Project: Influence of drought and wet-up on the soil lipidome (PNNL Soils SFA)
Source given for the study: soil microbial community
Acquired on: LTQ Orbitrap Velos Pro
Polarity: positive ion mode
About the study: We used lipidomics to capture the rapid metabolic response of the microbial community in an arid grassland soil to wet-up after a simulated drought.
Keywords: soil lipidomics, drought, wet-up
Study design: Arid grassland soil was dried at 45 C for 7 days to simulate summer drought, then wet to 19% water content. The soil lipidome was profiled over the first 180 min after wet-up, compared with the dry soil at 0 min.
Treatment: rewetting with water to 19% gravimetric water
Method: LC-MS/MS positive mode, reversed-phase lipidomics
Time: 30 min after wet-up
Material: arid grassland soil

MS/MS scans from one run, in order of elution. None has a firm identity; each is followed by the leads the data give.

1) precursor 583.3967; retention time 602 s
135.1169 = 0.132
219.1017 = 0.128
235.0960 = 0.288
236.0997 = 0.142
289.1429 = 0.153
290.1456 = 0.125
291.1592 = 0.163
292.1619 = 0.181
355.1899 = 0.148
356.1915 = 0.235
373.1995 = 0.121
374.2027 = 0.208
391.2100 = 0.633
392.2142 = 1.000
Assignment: C36H55O6+; most likely C36H54O6 as [M+H]+. No structure assigned. Some main peaks are unassigned, so the spectrum may be mixed.

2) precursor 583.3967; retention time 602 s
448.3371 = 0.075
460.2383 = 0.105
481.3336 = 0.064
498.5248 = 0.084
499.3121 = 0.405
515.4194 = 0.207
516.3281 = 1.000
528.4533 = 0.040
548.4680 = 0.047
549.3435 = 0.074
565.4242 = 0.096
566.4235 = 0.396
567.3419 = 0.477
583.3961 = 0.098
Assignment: The ion is C36H55O6+. This scan alone may not settle the call. Some main peaks are unassigned, so the spectrum may be mixed.

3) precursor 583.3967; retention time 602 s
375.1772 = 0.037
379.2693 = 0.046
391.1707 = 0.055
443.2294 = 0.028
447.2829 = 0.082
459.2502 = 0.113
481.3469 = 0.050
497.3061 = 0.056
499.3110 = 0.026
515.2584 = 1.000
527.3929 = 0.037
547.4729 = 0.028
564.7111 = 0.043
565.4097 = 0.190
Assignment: The ion is C36H55O6+. This scan alone may not settle the call. Some main peaks are unassigned, so the spectrum may be mixed.

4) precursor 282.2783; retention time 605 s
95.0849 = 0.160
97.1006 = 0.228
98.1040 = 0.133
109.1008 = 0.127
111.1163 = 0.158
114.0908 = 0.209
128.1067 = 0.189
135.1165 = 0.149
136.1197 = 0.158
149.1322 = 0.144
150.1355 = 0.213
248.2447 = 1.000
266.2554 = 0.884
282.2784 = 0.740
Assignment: The ion is C18H36NO+. Some main peaks are unassigned, so the spectrum may be mixed.

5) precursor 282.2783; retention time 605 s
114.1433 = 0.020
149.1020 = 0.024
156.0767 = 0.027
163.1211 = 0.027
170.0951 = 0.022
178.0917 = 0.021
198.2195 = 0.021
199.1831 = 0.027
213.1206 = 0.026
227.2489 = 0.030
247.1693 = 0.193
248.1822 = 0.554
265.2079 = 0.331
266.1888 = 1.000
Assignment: Best ion formula, uncertain: C18H36NO+. Some main peaks are unassigned, so the spectrum may be mixed.

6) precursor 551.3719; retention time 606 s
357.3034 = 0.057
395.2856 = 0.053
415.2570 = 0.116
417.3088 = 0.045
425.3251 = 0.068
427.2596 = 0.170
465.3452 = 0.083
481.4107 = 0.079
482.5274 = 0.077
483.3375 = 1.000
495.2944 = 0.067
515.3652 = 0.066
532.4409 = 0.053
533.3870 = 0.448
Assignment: Best ion formula, uncertain: C35H51O5+. This scan alone may not settle the call. Some main peaks are unassigned, so the spectrum may be mixed.

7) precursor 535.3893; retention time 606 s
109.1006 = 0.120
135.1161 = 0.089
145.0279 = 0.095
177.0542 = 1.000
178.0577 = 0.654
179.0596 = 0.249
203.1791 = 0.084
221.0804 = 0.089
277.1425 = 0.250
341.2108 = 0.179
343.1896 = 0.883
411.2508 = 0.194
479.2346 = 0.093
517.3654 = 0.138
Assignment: Low-mass fragments fit 135.1161 C10H15+, 109.1006 C8H13+.

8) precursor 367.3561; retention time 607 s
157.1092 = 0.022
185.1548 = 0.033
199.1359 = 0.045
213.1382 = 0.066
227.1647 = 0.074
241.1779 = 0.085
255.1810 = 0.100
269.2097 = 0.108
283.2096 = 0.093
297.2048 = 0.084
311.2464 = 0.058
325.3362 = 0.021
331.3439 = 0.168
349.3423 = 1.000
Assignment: Best ion formula, uncertain: C24H47O2+.

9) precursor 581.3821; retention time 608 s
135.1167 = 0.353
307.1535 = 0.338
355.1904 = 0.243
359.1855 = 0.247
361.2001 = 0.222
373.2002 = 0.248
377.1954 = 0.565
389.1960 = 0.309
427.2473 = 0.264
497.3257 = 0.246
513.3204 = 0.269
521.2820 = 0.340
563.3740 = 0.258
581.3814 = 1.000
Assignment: Best ion formula, uncertain: C36H53O6+. Estimated probability 0.88.
Annotated peaks: 135.1167 C10H15+; 307.1535 C17H23O5+; 355.1904 C22H27O4+; 359.1855 C21H27O5+; 361.2001 C21H29O5+; 373.2002 C22H29O5+; 377.1954 C21H29O6+; 389.1960 C22H29O6+; 427.2473 C26H35O5+; 497.3257 C31H45O5+ (C5H8O lost); 513.3204 C31H45O6+ (C5H8 lost); 563.3740 C36H51O5+ (H2O lost); 581.3814 precursor

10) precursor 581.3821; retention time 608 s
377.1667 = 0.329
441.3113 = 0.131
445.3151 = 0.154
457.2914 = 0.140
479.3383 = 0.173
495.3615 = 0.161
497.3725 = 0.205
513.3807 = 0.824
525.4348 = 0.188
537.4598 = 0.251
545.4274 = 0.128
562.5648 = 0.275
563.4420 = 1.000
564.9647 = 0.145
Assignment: Best ion formula, uncertain: C36H53O6+. This scan alone may not settle the call. Some main peaks are unassigned, so the spectrum may be mixed.

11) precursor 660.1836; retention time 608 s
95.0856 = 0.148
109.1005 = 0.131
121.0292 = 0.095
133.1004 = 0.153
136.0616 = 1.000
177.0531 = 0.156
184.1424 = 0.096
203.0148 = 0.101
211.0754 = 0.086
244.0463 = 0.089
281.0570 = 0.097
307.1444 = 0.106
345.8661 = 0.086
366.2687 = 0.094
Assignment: Low-mass fragments fit 133.1004 C10H13+, 109.1005 C8H13+, 95.0856 C7H11+.

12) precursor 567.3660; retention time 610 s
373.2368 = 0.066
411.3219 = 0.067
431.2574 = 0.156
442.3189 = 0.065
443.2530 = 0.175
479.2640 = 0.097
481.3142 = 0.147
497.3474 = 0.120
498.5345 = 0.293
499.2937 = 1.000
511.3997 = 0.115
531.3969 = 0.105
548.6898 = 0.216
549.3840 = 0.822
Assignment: Best ion formula, uncertain: C35H51O6+. This scan alone may not settle the call. Some main peaks are unassigned, so the spectrum may be mixed.

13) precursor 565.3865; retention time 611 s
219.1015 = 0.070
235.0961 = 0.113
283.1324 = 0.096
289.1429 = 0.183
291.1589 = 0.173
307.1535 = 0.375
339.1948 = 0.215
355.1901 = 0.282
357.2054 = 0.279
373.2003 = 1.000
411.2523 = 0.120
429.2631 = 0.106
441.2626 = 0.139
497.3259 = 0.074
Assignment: Best ion formula, uncertain: C36H53O5+. Estimated probability 0.88.
Annotated peaks: 219.1015 C13H15O3+; 235.0961 C13H15O4+; 283.1324 C18H19O3+; 289.1429 C17H21O4+; 291.1589 C17H23O4+; 307.1535 C17H23O5+; 339.1948 C22H27O3+; 355.1901 C22H27O4+; 357.2054 C22H29O4+; 373.2003 C22H29O5+; 411.2523 C26H35O4+; 429.2631 C26H37O5+; 441.2626 C27H37O5+; 497.3259 C31H45O5+ (C5H8 lost)

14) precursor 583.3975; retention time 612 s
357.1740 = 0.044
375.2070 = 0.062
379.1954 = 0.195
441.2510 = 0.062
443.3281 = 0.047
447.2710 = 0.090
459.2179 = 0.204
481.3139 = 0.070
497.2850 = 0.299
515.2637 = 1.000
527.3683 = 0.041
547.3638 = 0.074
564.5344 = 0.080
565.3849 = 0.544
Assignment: The ion is C36H55O6+. This scan alone may not settle the call. Some main peaks are unassigned, so the spectrum may be mixed.

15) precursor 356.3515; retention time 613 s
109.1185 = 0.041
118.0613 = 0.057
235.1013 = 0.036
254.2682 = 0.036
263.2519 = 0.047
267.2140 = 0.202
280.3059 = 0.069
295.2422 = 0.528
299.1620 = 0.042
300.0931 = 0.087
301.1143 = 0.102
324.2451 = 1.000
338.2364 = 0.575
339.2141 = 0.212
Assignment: Best ion formula, uncertain: C22H46NO2+. Some main peaks are unassigned, so the spectrum may be mixed.

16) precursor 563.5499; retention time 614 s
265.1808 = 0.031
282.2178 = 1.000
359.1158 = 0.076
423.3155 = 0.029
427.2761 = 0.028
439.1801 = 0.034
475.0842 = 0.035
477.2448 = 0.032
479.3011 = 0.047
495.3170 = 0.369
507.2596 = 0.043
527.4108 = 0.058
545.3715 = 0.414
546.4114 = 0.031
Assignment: Best ion formula, uncertain: C36H71N2O2+. This scan alone may not settle the call. Some main peaks are unassigned, so the spectrum may be mixed.

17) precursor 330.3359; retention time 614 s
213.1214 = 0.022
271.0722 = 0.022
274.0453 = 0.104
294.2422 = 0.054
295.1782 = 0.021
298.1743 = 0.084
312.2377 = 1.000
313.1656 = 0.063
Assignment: Best ion formula, uncertain: C20H44NO2+. Some main peaks are unassigned, so the spectrum may be mixed.

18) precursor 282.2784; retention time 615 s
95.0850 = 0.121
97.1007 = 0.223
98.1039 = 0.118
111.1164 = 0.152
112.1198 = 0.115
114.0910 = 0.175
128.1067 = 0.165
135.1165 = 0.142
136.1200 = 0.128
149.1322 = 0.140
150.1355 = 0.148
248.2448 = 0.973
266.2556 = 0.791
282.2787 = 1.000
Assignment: The ion is C18H36NO+.

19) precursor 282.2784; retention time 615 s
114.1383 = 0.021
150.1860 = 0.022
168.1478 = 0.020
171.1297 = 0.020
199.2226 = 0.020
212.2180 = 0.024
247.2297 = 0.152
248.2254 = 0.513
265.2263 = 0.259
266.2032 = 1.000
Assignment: Best ion formula, uncertain: C18H36NO+. Some main peaks are unassigned, so the spectrum may be mixed.

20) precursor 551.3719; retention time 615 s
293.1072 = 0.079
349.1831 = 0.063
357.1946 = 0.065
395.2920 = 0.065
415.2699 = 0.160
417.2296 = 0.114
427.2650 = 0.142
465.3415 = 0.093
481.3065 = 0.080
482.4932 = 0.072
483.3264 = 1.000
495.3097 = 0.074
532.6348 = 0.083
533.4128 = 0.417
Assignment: Best ion formula, uncertain: C35H51O5+. This scan alone may not settle the call. Estimated probability 0.75.
Annotated peaks: 395.2920 C27H39O2+; 483.3264 C34H43O2+ (CH8O3 lost); 495.3097 C31H43O5+ (C4H8 lost)

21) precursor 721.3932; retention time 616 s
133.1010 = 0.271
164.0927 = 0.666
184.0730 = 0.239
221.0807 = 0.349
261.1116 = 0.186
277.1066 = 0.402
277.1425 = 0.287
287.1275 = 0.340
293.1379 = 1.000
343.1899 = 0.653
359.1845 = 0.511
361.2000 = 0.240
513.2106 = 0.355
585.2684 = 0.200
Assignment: Low-mass fragments fit 164.0927 C7H10N5+, 133.1010 C10H13+.

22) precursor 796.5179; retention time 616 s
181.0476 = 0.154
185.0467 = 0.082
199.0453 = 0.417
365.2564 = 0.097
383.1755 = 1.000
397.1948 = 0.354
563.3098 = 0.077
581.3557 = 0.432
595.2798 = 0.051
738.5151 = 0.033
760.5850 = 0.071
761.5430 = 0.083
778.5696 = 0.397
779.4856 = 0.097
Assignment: The ion is C43H74NO12+. This scan alone may not settle the call.

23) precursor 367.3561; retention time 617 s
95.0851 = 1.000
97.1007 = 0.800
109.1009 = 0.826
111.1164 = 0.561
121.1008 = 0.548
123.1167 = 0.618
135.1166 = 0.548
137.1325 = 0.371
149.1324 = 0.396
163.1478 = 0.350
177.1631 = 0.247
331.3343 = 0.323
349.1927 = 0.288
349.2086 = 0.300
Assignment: A weak lead: FA 24:1, C24H46O2, [M+H]+. Estimated probability 0.51.
Annotated peaks: 95.0851 C7H11+; 97.1007 C7H13+; 109.1009 C8H13+; 111.1164 C8H15+; 121.1008 C9H13+; 123.1167 C9H15+; 135.1166 C10H15+; 137.1325 C10H17+; 149.1324 C11H17+; 163.1478 C12H19+; 177.1631 C13H21+; 331.3343 C24H43+ (2 H2O lost)

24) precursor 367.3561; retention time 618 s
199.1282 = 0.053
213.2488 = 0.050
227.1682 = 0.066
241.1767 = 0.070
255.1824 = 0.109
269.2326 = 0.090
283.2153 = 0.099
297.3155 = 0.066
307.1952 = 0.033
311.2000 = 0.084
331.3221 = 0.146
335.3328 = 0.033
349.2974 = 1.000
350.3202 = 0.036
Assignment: Best ion formula, uncertain: C24H47O2+. Some main peaks are unassigned, so the spectrum may be mixed.

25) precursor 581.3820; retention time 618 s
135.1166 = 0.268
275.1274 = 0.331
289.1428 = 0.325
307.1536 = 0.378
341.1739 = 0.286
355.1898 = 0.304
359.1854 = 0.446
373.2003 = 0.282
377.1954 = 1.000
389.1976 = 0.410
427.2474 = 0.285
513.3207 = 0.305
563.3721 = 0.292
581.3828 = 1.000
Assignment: Best ion formula, uncertain: C36H53O6+. Estimated probability 0.88.
Annotated peaks: 135.1166 C10H15+; 275.1274 C16H19O4+; 289.1428 C17H21O4+; 307.1536 C17H23O5+; 341.1739 C21H25O4+; 355.1898 C22H27O4+; 359.1854 C21H27O5+; 373.2003 C22H29O5+; 377.1954 C21H29O6+; 427.2474 C26H35O5+; 513.3207 C31H45O6+ (C5H8 lost); 563.3721 C36H51O5+ (H2O lost); 581.3828 precursor

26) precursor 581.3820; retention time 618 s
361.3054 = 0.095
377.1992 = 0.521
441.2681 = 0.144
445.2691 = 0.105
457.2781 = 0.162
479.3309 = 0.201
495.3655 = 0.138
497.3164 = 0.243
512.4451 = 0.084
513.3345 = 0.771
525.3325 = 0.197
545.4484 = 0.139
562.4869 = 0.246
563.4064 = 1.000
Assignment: Best ion formula, uncertain: C36H53O6+. This scan alone may not settle the call.

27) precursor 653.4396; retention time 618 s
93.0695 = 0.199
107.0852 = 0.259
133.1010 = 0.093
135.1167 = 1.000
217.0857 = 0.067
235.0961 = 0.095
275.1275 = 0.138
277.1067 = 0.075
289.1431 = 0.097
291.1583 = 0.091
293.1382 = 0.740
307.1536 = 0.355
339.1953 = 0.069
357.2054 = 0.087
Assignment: Candidate ion formulas, none certain: C40H61O7+ 0.67. If right, neutral C40H60O7, [M+H]+. Under C40H61O7+: fragment formulas: 357.2054 C22H29O4+, 339.1953 C22H27O3+, 307.1536 C17H23O5+, 293.1382 C16H21O5+, 291.1583 C17H23O4+, 289.1431 C17H21O4+, 277.1067 C15H17O5+, 275.1275 C16H19O4+, 235.0961 C13H15O4+, 217.0857 C13H13O3+, 135.1167 C10H15+, 133.1010 C10H13+, 107.0852 C8H11+, 93.0695 C7H9+.

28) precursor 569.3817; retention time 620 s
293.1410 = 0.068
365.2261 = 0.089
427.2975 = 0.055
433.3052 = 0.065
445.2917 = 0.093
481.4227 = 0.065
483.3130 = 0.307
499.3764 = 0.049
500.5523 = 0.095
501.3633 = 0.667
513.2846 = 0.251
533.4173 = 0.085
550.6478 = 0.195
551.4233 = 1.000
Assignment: The ion is C35H53O6+. This scan alone may not settle the call. Some main peaks are unassigned, so the spectrum may be mixed.

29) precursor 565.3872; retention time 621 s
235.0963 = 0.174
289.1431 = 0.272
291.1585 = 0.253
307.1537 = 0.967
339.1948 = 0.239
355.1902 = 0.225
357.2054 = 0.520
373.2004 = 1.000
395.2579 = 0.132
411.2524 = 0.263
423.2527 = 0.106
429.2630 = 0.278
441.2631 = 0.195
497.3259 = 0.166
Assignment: Best ion formula, uncertain: C36H53O5+. Likely class: Prenol lipids. Estimated probability 0.88.
Annotated peaks: 235.0963 C13H15O4+; 289.1431 C17H21O4+; 291.1585 C17H23O4+; 307.1537 C17H23O5+; 339.1948 C22H27O3+; 355.1902 C22H27O4+; 357.2054 C22H29O4+; 373.2004 C22H29O5+; 395.2579 C26H35O3+; 411.2524 C26H35O4+; 423.2527 C27H35O4+; 429.2630 C26H37O5+; 441.2631 C27H37O5+; 497.3259 C31H45O5+ (C5H8 lost)
